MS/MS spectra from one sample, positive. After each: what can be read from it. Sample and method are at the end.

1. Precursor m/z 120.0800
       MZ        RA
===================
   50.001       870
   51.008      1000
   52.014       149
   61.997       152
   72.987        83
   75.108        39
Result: Ion formula C8H10N+; adduct and structure open. This scan alone may not settle the call. Some main peaks are unassigned, so the spectrum may be mixed. RT = 1.3 min

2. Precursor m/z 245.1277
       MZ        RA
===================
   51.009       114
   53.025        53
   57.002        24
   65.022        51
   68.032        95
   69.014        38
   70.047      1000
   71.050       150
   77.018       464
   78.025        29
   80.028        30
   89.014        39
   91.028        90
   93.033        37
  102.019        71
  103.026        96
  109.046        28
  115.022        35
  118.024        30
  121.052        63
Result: Tentative composition C14H17N2O2+. This scan alone may not settle the call. Some main peaks are unassigned, so the spectrum may be mixed. RT = 1.3 min

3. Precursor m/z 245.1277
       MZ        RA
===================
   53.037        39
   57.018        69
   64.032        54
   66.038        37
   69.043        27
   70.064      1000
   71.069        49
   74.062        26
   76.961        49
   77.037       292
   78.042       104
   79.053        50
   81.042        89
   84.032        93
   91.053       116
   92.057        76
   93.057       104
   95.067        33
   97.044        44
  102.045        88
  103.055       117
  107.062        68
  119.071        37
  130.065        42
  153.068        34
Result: [M+H]+ of C14H16N2O2; a weak lead is cyclo(L-Phe-D-Pro), O=C1NC(Cc2ccccc2)C(=O)N2CCCC12 or something close to it. RT = 1.4 min.
Peak formulas, by exact mass: m/z 70.064 C4H8N+ (C10H9NO2 lost) | m/z 77.037 C6H5+ (C8H12N2O2 lost) | m/z 79.053 C6H7+ (C8H10N2O2 lost) | m/z 91.053 C7H7+ (C7H10N2O2 lost) | m/z 103.055 C8H7+ (C6H10N2O2 lost) | m/z 107.062 C6H7N2+ (C8H10O2 lost) | m/z 130.065 C9H8N+ (C5H9NO2 lost)
Chance of each structure for C14H16N2O2 [M+H]+: cyclo(L-Phe-D-Pro), O=C1NC(Cc2ccccc2)C(=O)N2CCCC12 (67%) | other (33%)

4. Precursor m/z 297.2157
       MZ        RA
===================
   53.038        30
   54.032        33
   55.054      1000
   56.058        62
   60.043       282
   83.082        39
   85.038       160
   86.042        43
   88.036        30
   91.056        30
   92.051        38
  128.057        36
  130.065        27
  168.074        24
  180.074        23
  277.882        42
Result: Low-mass fragments fit 85.038 C3H5N2O+, 60.043 C2H6NO+, 55.054 C4H7+. Formula candidates: C16H29N2O3+ 0.49. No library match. RT = 1.4 min

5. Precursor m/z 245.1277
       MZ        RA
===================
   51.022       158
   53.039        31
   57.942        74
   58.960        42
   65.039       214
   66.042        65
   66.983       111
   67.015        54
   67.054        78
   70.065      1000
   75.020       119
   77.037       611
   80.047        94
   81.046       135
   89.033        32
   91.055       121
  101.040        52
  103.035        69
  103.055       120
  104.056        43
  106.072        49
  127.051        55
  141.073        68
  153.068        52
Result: [M+H]+ of C14H16N2O2; a weak lead is cyclo(L-Phe-D-Pro), O=C1NC(Cc2ccccc2)C(=O)N2CCCC12 or something close to it. RT = 1.4 min.
Peak formulas, by exact mass: m/z 51.022 C4H3+ (C10H14N2O2 lost) | m/z 65.039 C5H5+ (C9H12N2O2 lost) | m/z 67.054 C5H7+ (C9H10N2O2 lost) | m/z 70.065 C4H8N+ (C10H9NO2 lost) | m/z 77.037 C6H5+ (C8H12N2O2 lost) | m/z 81.046 C4H5N2+ (C10H12O2 lost) | m/z 91.055 C7H7+ (C7H10N2O2 lost) | m/z 103.055 C8H7+ (C6H10N2O2 lost) | m/z 127.051 C5H7N2O2+ (C9H10 lost)
Chance of each structure for C14H16N2O2 [M+H]+: cyclo(L-Phe-D-Pro), O=C1NC(Cc2ccccc2)C(=O)N2CCCC12 (66%) | other (34%)

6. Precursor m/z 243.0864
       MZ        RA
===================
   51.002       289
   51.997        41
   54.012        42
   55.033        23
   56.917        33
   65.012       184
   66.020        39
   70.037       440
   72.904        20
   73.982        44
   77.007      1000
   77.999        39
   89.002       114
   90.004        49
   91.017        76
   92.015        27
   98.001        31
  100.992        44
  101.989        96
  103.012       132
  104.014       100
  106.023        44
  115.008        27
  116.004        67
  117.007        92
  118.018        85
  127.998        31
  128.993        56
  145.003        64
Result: Ion formula C12H11N4O2+; adduct and structure open. This scan alone may not settle the call. Some main peaks are unassigned, so the spectrum may be mixed. RT = 1.4 min

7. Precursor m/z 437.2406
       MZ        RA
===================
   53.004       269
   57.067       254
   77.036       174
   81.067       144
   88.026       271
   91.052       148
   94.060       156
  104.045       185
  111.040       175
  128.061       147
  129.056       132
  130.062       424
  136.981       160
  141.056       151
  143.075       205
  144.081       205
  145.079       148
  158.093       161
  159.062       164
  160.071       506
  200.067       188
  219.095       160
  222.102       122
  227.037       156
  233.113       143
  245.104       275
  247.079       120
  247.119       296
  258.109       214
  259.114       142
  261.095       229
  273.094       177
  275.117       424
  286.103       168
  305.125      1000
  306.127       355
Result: Low-mass fragments fit 144.081 C10H10N+. No confident formula. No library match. RT = 1.4 min

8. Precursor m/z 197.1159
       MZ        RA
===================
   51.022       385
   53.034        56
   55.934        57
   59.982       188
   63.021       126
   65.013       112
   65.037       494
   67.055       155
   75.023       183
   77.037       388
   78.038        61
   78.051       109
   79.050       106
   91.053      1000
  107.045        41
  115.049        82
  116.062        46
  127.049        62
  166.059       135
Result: Likely formula C11H16O3 ([M+H]+, ion C11H17O3+). RT = 1.4 min.
Peak formulas, by exact mass: m/z 51.022 C4H3+ (C7H14O3 lost) | m/z 65.037 C5H5+ (C6H12O3 lost) | m/z 67.055 C5H7+ (C6H10O3 lost) | m/z 77.037 C6H5+ (C5H12O3 lost) | m/z 91.053 C7H7+ (C4H10O3 lost)

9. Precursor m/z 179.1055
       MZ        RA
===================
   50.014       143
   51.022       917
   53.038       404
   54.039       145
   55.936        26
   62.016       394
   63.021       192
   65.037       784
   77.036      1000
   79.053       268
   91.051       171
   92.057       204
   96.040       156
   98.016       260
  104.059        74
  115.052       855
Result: Ion formula C11H15O2+; adduct and structure open. RT = 1.4 min

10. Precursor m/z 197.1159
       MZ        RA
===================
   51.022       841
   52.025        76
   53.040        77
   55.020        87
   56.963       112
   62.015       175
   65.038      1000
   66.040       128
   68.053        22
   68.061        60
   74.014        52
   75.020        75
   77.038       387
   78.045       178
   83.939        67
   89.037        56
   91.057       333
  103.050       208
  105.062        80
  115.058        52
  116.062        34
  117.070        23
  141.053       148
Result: Likely formula C11H16O3 ([M+H]+, ion C11H17O3+). RT = 1.4 min.
Peak formulas, by exact mass: m/z 51.022 C4H3+ (C7H14O3 lost) | m/z 53.040 C4H5+ (C7H12O3 lost) | m/z 65.038 C5H5+ (C6H12O3 lost) | m/z 77.038 C6H5+ (C5H12O3 lost) | m/z 89.037 C7H5+ (C4H12O3 lost) | m/z 141.053 C7H9O3+ (C4H8 lost)

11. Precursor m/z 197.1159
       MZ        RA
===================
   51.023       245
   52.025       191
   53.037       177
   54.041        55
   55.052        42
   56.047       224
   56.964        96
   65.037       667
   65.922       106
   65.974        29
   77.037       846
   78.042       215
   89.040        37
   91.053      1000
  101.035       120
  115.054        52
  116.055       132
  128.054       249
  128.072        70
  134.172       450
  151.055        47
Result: Likely formula C11H16O3 ([M+H]+, ion C11H17O3+). This scan alone may not settle the call. RT = 1.5 min.
Peak formulas, by exact mass: m/z 51.023 C4H3+ (C7H14O3 lost) | m/z 53.037 C4H5+ (C7H12O3 lost) | m/z 55.052 C4H7+ (C7H10O3 lost) | m/z 65.037 C5H5+ (C6H12O3 lost) | m/z 77.037 C6H5+ (C5H12O3 lost) | m/z 91.053 C7H7+ (C4H10O3 lost) | m/z 115.054 C9H7+ (C2H10O3 lost)

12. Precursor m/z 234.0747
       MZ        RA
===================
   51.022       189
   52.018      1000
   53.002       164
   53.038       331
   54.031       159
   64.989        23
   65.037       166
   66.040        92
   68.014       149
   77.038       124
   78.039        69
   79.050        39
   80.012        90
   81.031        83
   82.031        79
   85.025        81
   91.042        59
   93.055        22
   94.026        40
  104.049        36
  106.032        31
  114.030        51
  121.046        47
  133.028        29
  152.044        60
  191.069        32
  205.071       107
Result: Low-mass fragments fit 68.014 C3H2NO+, 52.018 C3H2N+. No confident formula. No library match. RT = 1.5 min

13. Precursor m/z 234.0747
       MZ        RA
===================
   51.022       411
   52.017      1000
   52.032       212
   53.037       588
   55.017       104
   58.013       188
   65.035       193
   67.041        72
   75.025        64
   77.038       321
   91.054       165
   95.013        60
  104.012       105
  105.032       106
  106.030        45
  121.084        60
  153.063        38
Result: Neutral losses: C5H7NO3 to 105.032. Low-mass fragments fit 95.013 C5H3O2+, 91.054 C7H7+, 55.017 C3H3O+, 52.017 C3H2N+. No confident formula. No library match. RT = 1.5 min

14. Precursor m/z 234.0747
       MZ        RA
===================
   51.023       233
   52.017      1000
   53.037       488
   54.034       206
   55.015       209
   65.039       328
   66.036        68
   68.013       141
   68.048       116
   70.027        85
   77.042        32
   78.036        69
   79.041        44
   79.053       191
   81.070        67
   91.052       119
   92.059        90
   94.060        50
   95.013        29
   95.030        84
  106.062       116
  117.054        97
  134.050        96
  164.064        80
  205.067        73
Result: Low-mass fragments fit 117.054 C5H9O3+, 81.070 C6H9+, 68.013 C3H2NO+, 65.039 C5H5+, 54.034 C3H4N+, 52.017 C3H2N+. No confident formula. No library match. RT = 1.5 min

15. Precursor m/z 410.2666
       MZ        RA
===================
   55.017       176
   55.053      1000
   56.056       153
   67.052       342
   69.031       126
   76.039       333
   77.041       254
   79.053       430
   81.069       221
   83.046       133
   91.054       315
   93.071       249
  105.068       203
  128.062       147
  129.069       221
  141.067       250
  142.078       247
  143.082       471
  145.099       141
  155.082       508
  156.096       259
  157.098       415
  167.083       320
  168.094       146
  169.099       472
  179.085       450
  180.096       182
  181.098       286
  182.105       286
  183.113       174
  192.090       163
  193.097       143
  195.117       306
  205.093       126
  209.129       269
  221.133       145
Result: Low-mass fragments fit 93.071 C7H9+, 91.054 C7H7+, 76.039 C2H6NO2+, 55.053 C4H7+, 55.017 C3H3O+. No confident formula. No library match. RT = 1.6 min

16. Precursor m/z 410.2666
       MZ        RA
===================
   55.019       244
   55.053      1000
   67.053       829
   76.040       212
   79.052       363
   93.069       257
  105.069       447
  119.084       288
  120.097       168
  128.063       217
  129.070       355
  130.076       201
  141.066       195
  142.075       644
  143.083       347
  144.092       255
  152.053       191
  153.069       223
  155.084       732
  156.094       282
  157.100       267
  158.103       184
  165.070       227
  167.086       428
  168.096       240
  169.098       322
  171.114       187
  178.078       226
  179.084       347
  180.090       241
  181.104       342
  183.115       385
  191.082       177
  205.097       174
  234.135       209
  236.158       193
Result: Low-mass fragments fit 129.070 C10H9+, 76.040 C2H6NO2+, 55.053 C4H7+. No confident formula. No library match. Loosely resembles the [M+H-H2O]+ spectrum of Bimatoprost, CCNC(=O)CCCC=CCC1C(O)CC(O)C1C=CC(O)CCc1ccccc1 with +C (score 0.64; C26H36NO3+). RT = 1.6 min

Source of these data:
Source: Antarctic bacteria
Mass spectrometer: Agilent QTOF
Medium: CGA
Data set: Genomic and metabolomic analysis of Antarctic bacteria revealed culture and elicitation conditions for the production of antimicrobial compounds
Tags: Metabolome, Antarctic, Bacteria
